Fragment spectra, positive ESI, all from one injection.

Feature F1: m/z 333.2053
{"masses": [287.2001,245.1529,149.0593,217.1190,175.0765,163.0746,288.2052,165.0897,205.1250,191.1054,270.1905,185.0928,246.1579,214.1371,227.1439,293.0963,269.1890,145.0629,203.1067,157.0633,128.0669,164.0808,187.1079,123.0400,188.0824,275.0861], "heights": [1.00,0.33,0.30,0.24,0.23,0.22,0.16,0.13,0.12,0.11,0.10,0.10,0.09,0.08,0.08,0.08,0.08,0.06,0.06,0.06,0.05,0.05,0.05,0.05,0.05,0.05], "annotation": ["C19H27O2+ (loss of CH2O2)","C16H21O2+ (loss of C4H8O2)","C9H9O2+","","","C10H11O2+","","","","C12H15O2+","","","","","C16H19O+","","C19H25O+ (loss of CH2O2 + H2O)","","C13H15O2+","","","","","","",""]}
ID: Best ion formula, uncertain: C20H29O4+. This spectrum alone may not be enough to confirm it. Confidence 0.54. tR 438 s.
Chance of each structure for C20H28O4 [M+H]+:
- Carnosic acid, CC(C)c1cc2c(c(O)c1O)C1(C(=O)O)CCCC(C)(C)C1CC2: 0.29
- CC(C)c1cc(O)c2c(c1O)CCC1C(C)(C)CCCC21C(=O)O: 0.04
- not listed: 0.67

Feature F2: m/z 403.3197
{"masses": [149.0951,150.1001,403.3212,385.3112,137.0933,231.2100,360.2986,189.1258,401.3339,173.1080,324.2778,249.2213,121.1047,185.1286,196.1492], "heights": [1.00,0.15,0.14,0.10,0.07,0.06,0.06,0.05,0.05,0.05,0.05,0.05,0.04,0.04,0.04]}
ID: Tentative formulas, best first: C26H43O3+ (score 0.93, explains 42%). Under C26H43O3+: main product ions: 385.3112 C26H41O2+, 249.2213 C17H29O+, 231.2100 C17H27+, 149.0951 C10H13O+. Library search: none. tR 468 s.

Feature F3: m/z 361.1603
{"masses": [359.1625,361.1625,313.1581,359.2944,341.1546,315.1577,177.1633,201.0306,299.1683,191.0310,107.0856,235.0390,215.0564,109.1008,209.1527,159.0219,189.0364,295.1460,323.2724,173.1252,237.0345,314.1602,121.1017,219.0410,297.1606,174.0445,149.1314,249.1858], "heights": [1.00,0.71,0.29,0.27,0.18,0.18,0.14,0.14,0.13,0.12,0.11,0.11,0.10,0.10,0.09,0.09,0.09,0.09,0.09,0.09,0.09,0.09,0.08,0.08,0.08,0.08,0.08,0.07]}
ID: Precursor loses HF to 341.1546, CH4S to 313.1581. Low-mass fragments fit 121.1017 C9H13+, 109.1008 C8H13+, 107.0856 C8H11+. No formula scored well. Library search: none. tR 476 s.

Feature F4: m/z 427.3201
{"masses": [165.0905,205.1226,151.0746,166.0950,206.1265,137.0969,341.2433,191.1069,203.1092,149.1304], "heights": [1.00,0.15,0.11,0.08,0.05,0.04,0.04,0.03,0.03,0.03], "annotation": ["C10H13O2+","C13H17O2+","C9H11O2+","","","C9H13O+","","","",""]}
ID: Best ion formula, uncertain: C28H43O3+. Confidence 0.80. tR 481 s.

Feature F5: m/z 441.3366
{"masses": [165.0911,140.0684,166.0928,289.2526,205.1223,151.0758,137.0952,109.1010,271.2406,149.0957,120.0117,425.3406,204.1431,175.1132,121.0967,141.0740,201.1606,424.3289,441.3329], "heights": [1.00,0.17,0.15,0.06,0.06,0.05,0.05,0.05,0.04,0.04,0.04,0.04,0.04,0.03,0.03,0.03,0.03,0.03,0.03], "annotation": ["C10H13O2+","","","C20H33O+","C13H17O2+","C9H11O2+","C9H13O+","C8H13+","C20H31+","C10H13O+","","","","","","","","","C29H45O3+ (precursor)"]}
ID: Best ion formula, uncertain: C29H45O3+. Confidence 0.60. tR 483 s.
Chance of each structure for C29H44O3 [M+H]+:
- 13'-hydroxy-alpha-tocotrienol, CC(=CCCC(C)=CCCC(C)=CCCC1(C)CCc2c(C)c(O)c(C)c(C)c2O1)CO: 0.42
- not listed: 0.58

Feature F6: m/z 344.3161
{"masses": [326.3060,327.3090,266.2835,308.2922,284.2941,344.3172,254.2828,309.2951], "heights": [1.00,0.17,0.15,0.11,0.10,0.10,0.04,0.03], "annotation": ["C20H40NO2+ (loss of H2O)","","C18H36N+ (loss of C2H6O3)","","C18H38NO+ (loss of C2H4O2)","C20H42NO3+ (precursor)","",""]}
ID: Likely the lipid Cer 20:0;O2 (C20H41NO3, [M+H]+). Confidence 0.89. tR 489 s.

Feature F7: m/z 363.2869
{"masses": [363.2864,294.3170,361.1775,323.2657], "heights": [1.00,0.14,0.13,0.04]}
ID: Best ion formula, uncertain: C21H40NaO3+. Another ion of the same compound would help confirm this. tR 492 s.

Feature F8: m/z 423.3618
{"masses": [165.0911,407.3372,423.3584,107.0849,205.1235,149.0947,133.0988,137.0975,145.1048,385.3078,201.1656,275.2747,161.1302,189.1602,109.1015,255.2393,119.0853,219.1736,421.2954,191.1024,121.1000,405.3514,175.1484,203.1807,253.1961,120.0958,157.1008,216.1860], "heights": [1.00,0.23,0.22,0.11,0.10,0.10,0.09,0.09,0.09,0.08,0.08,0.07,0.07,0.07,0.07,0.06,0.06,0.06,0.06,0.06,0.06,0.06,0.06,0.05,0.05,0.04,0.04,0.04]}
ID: Composition C30H47O+; not identified further. A better scan would help confirm this. Much of the strong signal is not assigned to this ion. tR 494 s.

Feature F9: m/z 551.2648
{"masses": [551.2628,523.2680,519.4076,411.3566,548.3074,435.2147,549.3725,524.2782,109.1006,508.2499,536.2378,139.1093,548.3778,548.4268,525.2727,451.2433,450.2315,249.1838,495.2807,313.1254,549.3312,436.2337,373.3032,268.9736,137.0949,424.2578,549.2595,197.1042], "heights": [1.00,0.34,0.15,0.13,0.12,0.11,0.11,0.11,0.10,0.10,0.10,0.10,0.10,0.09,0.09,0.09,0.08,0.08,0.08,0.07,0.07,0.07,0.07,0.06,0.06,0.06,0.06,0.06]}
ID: Precursor loses CO to 523.2680. Low-mass fragments fit 109.1006 C8H13+. No formula scored well. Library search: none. tR 515 s.

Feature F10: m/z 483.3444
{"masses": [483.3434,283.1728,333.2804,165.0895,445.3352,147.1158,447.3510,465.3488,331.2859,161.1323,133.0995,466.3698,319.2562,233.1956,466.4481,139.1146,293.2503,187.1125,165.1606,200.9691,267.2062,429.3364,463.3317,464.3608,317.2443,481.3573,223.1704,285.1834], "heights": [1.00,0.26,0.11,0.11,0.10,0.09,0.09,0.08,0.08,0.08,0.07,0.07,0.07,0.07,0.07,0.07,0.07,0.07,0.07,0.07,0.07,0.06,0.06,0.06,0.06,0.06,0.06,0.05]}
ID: Low-mass fragments fit 161.1323 C12H17+, 147.1158 C11H15+. No formula scored well. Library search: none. tR 516 s.

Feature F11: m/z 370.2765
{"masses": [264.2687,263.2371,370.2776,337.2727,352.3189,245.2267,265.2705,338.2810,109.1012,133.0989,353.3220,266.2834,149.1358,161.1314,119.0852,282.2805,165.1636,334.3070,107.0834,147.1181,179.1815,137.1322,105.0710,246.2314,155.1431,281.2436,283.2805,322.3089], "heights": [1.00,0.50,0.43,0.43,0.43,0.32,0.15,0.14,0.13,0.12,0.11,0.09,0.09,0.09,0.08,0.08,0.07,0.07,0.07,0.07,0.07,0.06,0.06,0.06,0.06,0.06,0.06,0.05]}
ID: Low-mass fragments fit 165.1636 C12H21+, 161.1314 C12H17+, 137.1322 C10H17+, 119.0852 C9H11+, 109.1012 C8H13+. No formula scored well. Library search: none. tR 516 s.

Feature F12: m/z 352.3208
{"masses": [263.2368,337.2744,264.2679,245.2273,133.1009,175.1482,109.1014,95.0848,121.1019,163.1481,137.1302,161.1340,135.1150,334.3039,165.1631,149.1316,352.3184,265.2705,151.1481,147.1152,123.1166,105.0700,322.3111,119.0863,155.1445,181.1576,193.1587,179.1791], "heights": [1.00,0.69,0.67,0.65,0.17,0.16,0.14,0.13,0.13,0.13,0.11,0.10,0.10,0.10,0.09,0.09,0.09,0.08,0.08,0.07,0.07,0.06,0.06,0.06,0.06,0.06,0.06,0.06], "annotation": ["C18H31O+ (loss of C4H11NO)","","C18H34N+ (loss of C4H8O2)","","C10H13+","C13H19+","C8H13+","C7H11+","C9H13+","C12H19+","","","","","C12H21+","C11H17+","C22H42NO2+ (precursor)","","C11H19+","","C9H15+","C8H9+","C21H40NO+ (loss of CH2O)","C9H11+","","C12H21O+","C13H21O+","C13H23+"]}
ID: Best ion formula, uncertain: C22H42NO2+. Confidence 0.69. tR 517 s.

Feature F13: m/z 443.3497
{"masses": [165.0911,357.2781,179.0717,166.0952,427.3495,109.1023,135.1166,151.0774,321.2594,339.2697,105.0710,167.0994,159.1172,149.0934,441.3203,261.1853,358.2810,263.1997,123.1178,173.1328,205.1229,377.2682,107.0877,215.1807,135.0810,180.0740,95.0858,409.3001], "heights": [1.00,0.68,0.29,0.13,0.13,0.12,0.11,0.11,0.10,0.09,0.08,0.08,0.07,0.07,0.07,0.07,0.07,0.07,0.07,0.07,0.06,0.06,0.06,0.06,0.05,0.05,0.05,0.05], "annotation": ["C10H13O2+","C24H37O2+ (loss of C5H10O)","","","","","C10H15+","","","C24H35O+","","","C12H15+","","","C17H25O2+","","C17H27O2+","","C13H17+","C13H17O2+","","","","C9H11O+","","C7H11+",""]}
ID: Best ion formula, uncertain: C29H47O3+. This spectrum alone may not be enough to confirm it. Confidence 0.66. tR 517 s.

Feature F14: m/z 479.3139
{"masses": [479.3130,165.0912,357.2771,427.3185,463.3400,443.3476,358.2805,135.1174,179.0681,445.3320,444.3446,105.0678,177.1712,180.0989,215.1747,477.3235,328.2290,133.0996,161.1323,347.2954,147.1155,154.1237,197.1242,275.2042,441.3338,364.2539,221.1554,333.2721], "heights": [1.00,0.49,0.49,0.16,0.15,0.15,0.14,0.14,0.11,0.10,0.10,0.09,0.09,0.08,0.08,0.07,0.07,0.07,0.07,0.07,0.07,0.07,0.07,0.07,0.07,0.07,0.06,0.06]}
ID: Low-mass fragments fit 161.1323 C12H17+, 135.1174 C10H15+. No formula scored well. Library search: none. tR 518 s.

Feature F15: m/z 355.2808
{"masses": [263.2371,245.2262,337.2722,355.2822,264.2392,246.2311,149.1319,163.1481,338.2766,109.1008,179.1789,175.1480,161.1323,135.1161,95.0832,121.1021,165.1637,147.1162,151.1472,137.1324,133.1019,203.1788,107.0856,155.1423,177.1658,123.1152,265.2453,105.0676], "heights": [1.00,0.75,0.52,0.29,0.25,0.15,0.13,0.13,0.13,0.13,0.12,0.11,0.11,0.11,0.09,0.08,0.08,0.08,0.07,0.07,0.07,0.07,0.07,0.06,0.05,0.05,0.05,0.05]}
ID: Low-mass fragments fit 151.1472 C11H19+, 149.1319 C11H17+, 147.1162 C11H15+, 137.1324 C10H17+, 135.1161 C10H15+, 133.1019 C10H13+, 109.1008 C8H13+, 107.0856 C8H11+. Tentative formulas, best first: C19H40NaO4+ (score 0.15, explains 86%). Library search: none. tR 523 s.

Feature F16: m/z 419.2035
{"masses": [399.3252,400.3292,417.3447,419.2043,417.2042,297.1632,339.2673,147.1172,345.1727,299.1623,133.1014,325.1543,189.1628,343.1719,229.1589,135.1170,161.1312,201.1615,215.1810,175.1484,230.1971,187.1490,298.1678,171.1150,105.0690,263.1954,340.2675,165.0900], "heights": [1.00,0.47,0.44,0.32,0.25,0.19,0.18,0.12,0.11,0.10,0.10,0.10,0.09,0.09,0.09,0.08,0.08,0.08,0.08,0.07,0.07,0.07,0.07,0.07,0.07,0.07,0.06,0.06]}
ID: Best ion formula, uncertain: C21H32NaO7+. Much of the strong signal is not assigned to this ion. tR 527 s.

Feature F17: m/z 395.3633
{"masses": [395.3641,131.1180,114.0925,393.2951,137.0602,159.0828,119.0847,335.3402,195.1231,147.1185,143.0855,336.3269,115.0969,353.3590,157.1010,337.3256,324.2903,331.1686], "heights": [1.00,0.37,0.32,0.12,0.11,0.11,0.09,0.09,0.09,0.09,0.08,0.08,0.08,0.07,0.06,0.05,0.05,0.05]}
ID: Best ion formula, uncertain: C24H47N2O2+. tR 527 s.

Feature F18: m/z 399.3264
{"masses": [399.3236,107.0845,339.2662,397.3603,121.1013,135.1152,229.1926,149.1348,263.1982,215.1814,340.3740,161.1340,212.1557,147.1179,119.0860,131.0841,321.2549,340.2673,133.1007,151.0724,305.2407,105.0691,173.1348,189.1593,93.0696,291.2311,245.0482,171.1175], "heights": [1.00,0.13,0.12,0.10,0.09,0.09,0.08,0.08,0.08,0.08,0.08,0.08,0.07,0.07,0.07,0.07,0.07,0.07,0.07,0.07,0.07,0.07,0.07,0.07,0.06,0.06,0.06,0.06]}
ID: Composition C27H43O2+; not identified further. tR 528 s.

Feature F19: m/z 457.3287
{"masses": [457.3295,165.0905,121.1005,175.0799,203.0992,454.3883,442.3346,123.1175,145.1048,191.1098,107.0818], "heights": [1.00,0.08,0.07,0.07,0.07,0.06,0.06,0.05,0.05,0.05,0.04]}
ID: Composition C27H46NaO4+; not identified further. Another ion of the same compound would help confirm this. tR 528 s.

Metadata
Sample origin: Homo sapiens
Mass spectrometer: maXis
Study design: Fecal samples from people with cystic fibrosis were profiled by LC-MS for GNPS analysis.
Clinical group: cystic fibrosis
Material: feces
Dataset: CF Fecal study
Tags: cystic fibrosis, fecal
